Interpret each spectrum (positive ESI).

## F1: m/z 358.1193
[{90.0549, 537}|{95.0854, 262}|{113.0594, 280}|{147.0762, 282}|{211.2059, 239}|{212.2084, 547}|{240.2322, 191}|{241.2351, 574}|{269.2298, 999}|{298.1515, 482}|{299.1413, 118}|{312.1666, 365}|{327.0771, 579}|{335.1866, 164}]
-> Losses from the precursor: CH5N to 327.0771. Fragments with one fitting formula: 147.0762 C5H11N2O3+, 113.0594 C6H9O2+, 95.0854 C7H11+, 90.0549 C3H8NO2+. Elutes at 5.1 min.

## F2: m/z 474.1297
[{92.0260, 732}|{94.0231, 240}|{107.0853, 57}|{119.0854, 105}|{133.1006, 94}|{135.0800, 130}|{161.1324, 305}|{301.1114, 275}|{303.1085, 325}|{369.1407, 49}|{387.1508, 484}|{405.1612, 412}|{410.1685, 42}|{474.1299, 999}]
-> Fragments with one fitting formula: 161.1324 C12H17+, 135.0800 C9H11O+, 133.1006 C10H13+, 119.0854 C9H11+, 107.0853 C8H11+. Elutes at 5.1 min.

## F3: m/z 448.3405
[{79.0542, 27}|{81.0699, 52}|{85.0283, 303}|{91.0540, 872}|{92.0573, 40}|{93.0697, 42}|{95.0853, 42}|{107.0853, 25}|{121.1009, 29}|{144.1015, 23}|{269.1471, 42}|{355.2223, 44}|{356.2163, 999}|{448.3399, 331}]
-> Best ion formula, uncertain: C27H46NO4+. (p = 0.62). Elutes at 5.2 min.
Peak assignments: 448.3399: C27H46NO4+ precursor; 95.0853: C7H11+; 93.0697: C7H9+; 91.0540: C7H7+; 85.0283: C4H5O2+; 81.0699: C6H9+

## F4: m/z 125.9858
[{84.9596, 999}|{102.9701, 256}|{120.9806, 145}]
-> Probably not a sample metabolite as such: calcium adduct ion, CaC3H4NO2+. (p = 0.65). Elutes at 5.2 min.

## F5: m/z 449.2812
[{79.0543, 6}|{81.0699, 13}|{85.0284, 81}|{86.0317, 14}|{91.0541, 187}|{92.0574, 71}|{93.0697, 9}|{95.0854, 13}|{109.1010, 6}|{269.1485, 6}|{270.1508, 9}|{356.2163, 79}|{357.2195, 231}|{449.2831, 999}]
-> Fragments with one fitting formula: 95.0854 C7H11+, 91.0541 C7H7+, 85.0284 C4H5O2+, 81.0699 C6H9+. Tentative formulas, best first: C25H41N2O3S+ (93% of fragment height). Elutes at 5.2 min.

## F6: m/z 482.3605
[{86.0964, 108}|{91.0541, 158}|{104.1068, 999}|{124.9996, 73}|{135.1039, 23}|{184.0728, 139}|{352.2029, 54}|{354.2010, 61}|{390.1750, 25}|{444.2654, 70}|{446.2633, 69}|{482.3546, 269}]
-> Probably LPC O-16:0, C24H52NO6P, as [M+H]+. (p = 0.81). Elutes at 5.2 min.
Peak assignments: 482.3546: C24H53NO6P+ precursor; 184.0728: C5H15NO4P+; 124.9996: C2H6O4P+; 104.1068: C5H14NO+; 91.0541: C7H7+; 86.0964: C5H12N+

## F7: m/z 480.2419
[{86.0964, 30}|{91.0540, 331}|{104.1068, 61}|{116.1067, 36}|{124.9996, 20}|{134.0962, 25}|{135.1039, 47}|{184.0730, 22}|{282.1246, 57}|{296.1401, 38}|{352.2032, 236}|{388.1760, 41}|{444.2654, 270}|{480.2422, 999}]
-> Losses from the precursor: HCl to 444.2654. Fragments with one fitting formula: 134.0962 C9H12N+, 116.1067 C6H14NO+, 104.1068 C5H14NO+, 91.0540 C7H7+, 86.0964 C5H12N+. Elutes at 5.1 min.

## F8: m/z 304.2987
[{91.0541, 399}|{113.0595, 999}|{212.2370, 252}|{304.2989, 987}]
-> Composition C21H38N+; not identified further. Elutes at 5.0 min.

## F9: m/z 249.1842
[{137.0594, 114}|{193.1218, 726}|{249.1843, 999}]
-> [M+H]+ of C16H24O2, probably 3',5'-Bis(tert-butyl)-4'-hydroxyacetophenone, CC(=O)c1cc(C(C)(C)C)c(O)c(C(C)(C)C)c1. (p = 0.86). Elutes at 5.1 min.
Possible structures for C16H24O2 [M+H]+ (probability): 3',5'-Bis(tert-butyl)-4'-hydroxyacetophenone, CC(=O)c1cc(C(C)(C)C)c(O)c(C(C)(C)C)c1: 86%; 1-(3,5-dibutyl-4-hydroxyphenyl)ethanone, CCCCc1cc(C(C)=O)cc(CCCC)c1O: 4%; none of these: 10%
Peak assignments: 249.1843: C16H25O2+ precursor; 193.1218: C12H17O2+ (piece *c1cc(C(C)=O)cc(C(C)(C)C)c1O); 137.0594: C8H9O2+

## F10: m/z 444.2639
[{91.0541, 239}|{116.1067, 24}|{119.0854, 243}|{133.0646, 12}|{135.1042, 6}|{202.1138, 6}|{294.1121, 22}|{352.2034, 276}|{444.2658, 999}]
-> Fragments with one fitting formula: 119.0854 C9H11+, 116.1067 C6H14NO+, 91.0541 C7H7+. Elutes at 5.1 min.

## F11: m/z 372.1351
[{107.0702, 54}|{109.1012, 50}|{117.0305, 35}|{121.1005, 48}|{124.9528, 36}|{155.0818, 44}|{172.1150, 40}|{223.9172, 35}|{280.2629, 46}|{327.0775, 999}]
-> Losses from the precursor: C2H7N to 327.0775. Fragments with one fitting formula: 107.0702 C4H11O3+. Elutes at 5.1 min.

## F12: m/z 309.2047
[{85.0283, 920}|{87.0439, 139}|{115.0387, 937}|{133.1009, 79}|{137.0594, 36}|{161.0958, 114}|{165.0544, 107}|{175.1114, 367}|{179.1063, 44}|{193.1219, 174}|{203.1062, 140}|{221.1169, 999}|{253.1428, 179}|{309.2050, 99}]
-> Likely formula C18H28O4 ([M+H]+, ion C18H29O4+). (p = 0.84). Elutes at 5.1 min.
Peak assignments: 309.2050: C18H29O4+ precursor; 253.1428: C14H21O4+; 221.1169: C13H17O3+; 193.1219: C12H17O2+; 179.1063: C11H15O2+; 175.1114: C12H15O+; 165.0544: C9H9O3+; 161.0958: C11H13O+; 133.1009: C10H13+; 115.0387: C5H7O3+; 87.0439: C4H7O2+; 85.0283: C4H5O2+

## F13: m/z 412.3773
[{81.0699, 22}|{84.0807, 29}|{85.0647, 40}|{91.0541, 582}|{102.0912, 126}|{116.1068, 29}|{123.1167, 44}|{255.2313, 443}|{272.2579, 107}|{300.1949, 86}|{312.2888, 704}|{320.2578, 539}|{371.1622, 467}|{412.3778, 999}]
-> Likely formula C25H49NO3 ([M+H]+, ion C25H50NO3+). Likely class: Fatty Acyls. This scan alone may not settle the call. (p = 0.84). Elutes at 5.2 min.
Possible structures for C25H49NO3 [M+H]+ (probability): CCCCCCCCCCCCCC(=O)OCCN1C(C)(C)CC(O)CC1(C)C (in silico): 16%; none of these: 84%
Peak assignments: 412.3778: C25H50NO3+ precursor; 312.2888: C19H38NO2+; 272.2579: C16H34NO2+; 255.2313: C16H31O2+; 123.1167: C9H15+; 116.1068: C6H14NO+; 102.0912: C5H12NO+; 91.0541: C7H7+; 85.0647: C5H9O+; 84.0807: C5H10N+

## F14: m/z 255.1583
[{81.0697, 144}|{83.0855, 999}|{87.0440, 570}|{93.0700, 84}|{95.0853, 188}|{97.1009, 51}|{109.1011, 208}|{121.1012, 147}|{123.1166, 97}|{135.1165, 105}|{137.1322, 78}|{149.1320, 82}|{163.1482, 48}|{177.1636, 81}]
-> Likely formula C14H22O4 ([M+H]+, ion C14H23O4+). (p = 0.86). Elutes at 5.2 min.
Possible structures for C14H22O4 [M+H]+ (probability): 6-(2-methylprop-2-enoyloxy)hexyl 2-methylprop-2-enoate, C=C(C)C(=O)OCCCCCCOC(=O)C(=C)C: 47%; 6-but-2-enoyloxyhexyl but-2-enoate, CC=CC(=O)OCCCCCCOC(=O)C=CC: 13%; C=C(C)C(=O)OCCC(C)CCOC(=O)C(=C)C: 4%; none of these: 36%
Peak assignments: 177.1636: C13H21+; 163.1482: C12H19+; 149.1320: C11H17+; 137.1322: C10H17+; 135.1165: C10H15+; 123.1166: C9H15+; 121.1012: C9H13+; 109.1011: C8H13+; 97.1009: C7H13+; 95.0853: C7H11+; 93.0700: C7H9+; 87.0440: C4H7O2+; 83.0855: C6H11+; 81.0697: C6H9+

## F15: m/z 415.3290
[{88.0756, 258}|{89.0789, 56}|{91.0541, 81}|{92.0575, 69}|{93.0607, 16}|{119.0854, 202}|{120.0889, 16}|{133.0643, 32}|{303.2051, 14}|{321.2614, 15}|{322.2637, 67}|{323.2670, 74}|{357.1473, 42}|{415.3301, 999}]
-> Fragments with one fitting formula: 119.0854 C9H11+, 91.0541 C7H7+, 88.0756 C4H10NO+. Tentative formulas, best first: C26H43N2O2+ (71% of fragment height). Elutes at 5.1 min.

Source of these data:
Species: Homo sapiens
Acquired on: Q Exactive
Study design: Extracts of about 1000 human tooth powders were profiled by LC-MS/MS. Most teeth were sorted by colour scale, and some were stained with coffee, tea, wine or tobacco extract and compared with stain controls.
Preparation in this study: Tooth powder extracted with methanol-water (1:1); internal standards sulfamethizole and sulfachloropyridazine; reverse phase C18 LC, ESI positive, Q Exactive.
Sample metadata: extract: methanol-water (1:1); material: tooth powder; clinical group: no disease reported; method: C18 reverse phase, ESI positive, Q Exactive
Study: phase2 1000 teeth
MassIVE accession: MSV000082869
